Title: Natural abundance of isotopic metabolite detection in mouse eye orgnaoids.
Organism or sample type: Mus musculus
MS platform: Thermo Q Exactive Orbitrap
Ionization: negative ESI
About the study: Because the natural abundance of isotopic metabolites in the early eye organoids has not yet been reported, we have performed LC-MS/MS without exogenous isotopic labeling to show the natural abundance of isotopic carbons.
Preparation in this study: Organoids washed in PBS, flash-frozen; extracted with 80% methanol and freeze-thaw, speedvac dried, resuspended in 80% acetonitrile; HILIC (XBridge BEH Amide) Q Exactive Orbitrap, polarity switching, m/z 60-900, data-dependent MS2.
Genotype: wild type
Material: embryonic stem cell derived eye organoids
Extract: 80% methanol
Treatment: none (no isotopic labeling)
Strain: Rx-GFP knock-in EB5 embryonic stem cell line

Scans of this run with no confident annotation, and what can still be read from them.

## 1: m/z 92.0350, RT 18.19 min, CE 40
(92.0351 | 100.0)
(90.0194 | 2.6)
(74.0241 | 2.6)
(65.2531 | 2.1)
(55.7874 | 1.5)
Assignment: Tentative composition C2H6NO3-.

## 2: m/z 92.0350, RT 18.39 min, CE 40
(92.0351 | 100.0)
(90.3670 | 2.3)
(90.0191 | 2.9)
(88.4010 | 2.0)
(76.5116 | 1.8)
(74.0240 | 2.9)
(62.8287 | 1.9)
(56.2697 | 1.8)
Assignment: Tentative composition C2H6NO3-.

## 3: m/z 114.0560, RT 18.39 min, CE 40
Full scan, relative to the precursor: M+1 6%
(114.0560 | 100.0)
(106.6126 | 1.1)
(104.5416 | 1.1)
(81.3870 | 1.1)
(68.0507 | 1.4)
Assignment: The ion is C5H8NO2-. A better scan would help confirm this.

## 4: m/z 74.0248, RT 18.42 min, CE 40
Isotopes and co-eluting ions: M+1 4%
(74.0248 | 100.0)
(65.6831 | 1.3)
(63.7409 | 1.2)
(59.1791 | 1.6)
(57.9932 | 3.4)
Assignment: Tentative composition C2H4NO2-. This ion alone may not settle the call.

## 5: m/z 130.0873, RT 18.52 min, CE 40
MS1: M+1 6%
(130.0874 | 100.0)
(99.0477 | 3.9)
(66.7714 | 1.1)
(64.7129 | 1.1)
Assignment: The ion is C6H12NO2-. A better scan would help confirm this.

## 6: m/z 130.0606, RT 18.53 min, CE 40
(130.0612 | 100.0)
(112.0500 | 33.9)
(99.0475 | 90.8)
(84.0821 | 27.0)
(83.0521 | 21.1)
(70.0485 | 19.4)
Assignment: Mass differences fit H2O to 112.0500. The spectrum may be mixed.

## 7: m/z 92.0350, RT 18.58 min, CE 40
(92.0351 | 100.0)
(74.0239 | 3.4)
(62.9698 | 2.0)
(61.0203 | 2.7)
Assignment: Tentative composition C2H6NO3-. A better scan would help confirm this.

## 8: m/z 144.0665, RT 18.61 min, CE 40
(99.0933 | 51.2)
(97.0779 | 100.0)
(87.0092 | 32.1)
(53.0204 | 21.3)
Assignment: Likely formula C6H11NO3 ([M-H]-, ion C6H10NO3-). Much of the strong signal is not assigned to this ion. The spectrum may be mixed.

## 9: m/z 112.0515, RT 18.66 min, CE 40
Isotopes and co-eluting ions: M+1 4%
(112.0516 | 100.0) "C4H6N3O- (precursor)"
(90.0068 | 0.5)
(68.0506 | 0.7)
(68.0014 | 2.9) "C2N2O-•"
(63.8941 | 0.5)
Assignment: Likely formula C4H7N3O ([M-H]-, ion C4H6N3O-).

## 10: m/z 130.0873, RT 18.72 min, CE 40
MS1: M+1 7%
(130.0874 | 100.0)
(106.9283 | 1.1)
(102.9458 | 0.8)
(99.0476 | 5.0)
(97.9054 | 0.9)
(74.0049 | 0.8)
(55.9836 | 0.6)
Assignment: The ion is C6H12NO2-.

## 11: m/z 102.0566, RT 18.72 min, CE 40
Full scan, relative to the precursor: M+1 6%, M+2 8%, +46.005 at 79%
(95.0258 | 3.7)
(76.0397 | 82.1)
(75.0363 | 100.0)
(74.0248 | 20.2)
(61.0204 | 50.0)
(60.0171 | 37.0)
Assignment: Mass differences fit C2H4 to 74.0248. Low-mass fragments fit 74.0248 C2H4NO2-. Possible markers: 74.0248 (glycinate).

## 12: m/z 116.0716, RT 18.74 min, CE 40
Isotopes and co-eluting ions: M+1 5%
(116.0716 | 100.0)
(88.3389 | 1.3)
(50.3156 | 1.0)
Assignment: The ion is C5H10NO2-. A better scan would help confirm this.

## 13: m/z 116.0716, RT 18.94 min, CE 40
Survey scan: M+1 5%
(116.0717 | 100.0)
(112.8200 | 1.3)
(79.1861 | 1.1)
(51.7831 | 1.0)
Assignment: The ion is C5H10NO2-. A better scan would help confirm this.

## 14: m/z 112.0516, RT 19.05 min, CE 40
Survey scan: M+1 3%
(112.0516 | 100.0) "C4H6N3O- (precursor)"
(110.0363 | 1.0)
(101.9622 | 0.7)
(68.0506 | 1.0)
(68.0016 | 3.4) "C2N2O-•"
Assignment: Tentatively Creatinine, CN1CC(=O)NC1=N or a related isomer (C4H7N3O, [M-H]-).
Structure candidates for C4H7N3O [M-H]-, most likely first: Creatinine, CN1CC(=O)NC1=N: 0.26; 3-cyano-1,1-dimethylurea, CN(C)C(=O)NC#N: 0.08; something else: 0.66

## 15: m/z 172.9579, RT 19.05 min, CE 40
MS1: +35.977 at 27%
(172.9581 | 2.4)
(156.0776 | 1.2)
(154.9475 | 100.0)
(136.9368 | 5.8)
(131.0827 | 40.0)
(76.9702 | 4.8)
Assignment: Reads as inorganic or metal-containing ion. A better scan would help confirm this.

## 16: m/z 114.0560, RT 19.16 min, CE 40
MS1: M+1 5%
(114.0560 | 100.0) "C5H8NO2- (precursor)"
(78.0887 | 0.8)
(68.0507 | 1.0) "C4H6N- (CH2O2 lost)"
Assignment: The ion is C5H8NO2-. A better scan would help confirm this.

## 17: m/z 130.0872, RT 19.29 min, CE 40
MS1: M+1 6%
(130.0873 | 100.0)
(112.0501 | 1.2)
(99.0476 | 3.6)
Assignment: Tentative composition C6H12NO2-.

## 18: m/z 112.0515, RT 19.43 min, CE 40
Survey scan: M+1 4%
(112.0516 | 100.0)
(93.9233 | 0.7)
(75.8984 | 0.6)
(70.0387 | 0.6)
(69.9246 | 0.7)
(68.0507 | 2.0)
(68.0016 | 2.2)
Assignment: Likely formula C4H7N3O ([M-H]-, ion C4H6N3O-).

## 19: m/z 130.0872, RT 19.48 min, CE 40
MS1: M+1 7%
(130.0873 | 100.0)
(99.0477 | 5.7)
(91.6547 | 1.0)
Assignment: The ion is C6H12NO2-. A better scan would help confirm this.

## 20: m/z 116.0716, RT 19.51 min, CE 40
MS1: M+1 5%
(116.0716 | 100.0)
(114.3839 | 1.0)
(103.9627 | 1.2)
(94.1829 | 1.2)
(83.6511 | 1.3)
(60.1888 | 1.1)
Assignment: The ion is C5H10NO2-. A better scan would help confirm this.

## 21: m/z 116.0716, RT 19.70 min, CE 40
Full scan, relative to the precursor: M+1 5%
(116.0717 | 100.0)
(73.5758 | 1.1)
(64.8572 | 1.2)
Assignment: The ion is C5H10NO2-. A better scan would help confirm this.

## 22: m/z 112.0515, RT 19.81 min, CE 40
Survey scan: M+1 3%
(112.0517 | 100.0) "C4H6N3O- (precursor)"
(108.0174 | 0.6)
(68.0505 | 2.8)
(68.0015 | 3.5) "C2N2O-•"
Assignment: Likely formula C4H7N3O ([M-H]-, ion C4H6N3O-).

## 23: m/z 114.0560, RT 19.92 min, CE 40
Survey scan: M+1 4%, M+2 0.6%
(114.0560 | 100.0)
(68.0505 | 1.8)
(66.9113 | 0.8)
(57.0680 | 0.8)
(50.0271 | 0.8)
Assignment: The ion is C5H8NO2-.

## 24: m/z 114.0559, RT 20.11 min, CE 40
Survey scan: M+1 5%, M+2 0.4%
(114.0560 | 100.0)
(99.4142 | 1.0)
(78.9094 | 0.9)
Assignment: The ion is C5H8NO2-. A better scan would help confirm this.

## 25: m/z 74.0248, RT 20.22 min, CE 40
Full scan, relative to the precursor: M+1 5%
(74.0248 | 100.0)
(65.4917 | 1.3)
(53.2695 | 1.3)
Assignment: The ion is C2H4NO2-. A better scan would help confirm this.

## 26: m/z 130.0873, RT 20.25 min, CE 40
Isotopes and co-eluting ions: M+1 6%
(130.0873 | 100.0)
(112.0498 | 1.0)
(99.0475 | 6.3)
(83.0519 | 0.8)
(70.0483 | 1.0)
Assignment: The ion is C6H12NO2-.

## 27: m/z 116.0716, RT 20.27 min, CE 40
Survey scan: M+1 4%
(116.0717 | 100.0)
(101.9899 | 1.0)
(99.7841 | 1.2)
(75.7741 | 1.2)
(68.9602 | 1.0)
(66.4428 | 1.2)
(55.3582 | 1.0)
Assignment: Tentative composition C5H10NO2-. A better scan would help confirm this.

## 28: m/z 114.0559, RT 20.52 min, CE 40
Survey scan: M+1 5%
(114.0560 | 100.0) "C5H8NO2- (precursor)"
(85.1058 | 0.8)
(68.0505 | 1.6) "C4H6N- (CH2O2 lost)"
Assignment: The ion is C5H8NO2-.

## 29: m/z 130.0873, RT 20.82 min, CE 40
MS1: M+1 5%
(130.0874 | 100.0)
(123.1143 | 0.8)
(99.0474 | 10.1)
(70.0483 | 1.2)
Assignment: The ion is C6H12NO2-.

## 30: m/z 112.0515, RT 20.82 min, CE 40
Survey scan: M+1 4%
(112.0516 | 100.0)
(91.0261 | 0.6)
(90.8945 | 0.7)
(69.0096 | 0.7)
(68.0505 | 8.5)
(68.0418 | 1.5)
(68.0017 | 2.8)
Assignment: Likely formula C4H7N3O ([M-H]-, ion C4H6N3O-).

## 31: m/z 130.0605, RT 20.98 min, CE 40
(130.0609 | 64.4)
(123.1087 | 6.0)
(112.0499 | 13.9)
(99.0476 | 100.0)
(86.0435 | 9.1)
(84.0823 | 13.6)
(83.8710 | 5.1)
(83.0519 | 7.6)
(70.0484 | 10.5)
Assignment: Unknown. The spectrum may be mixed.
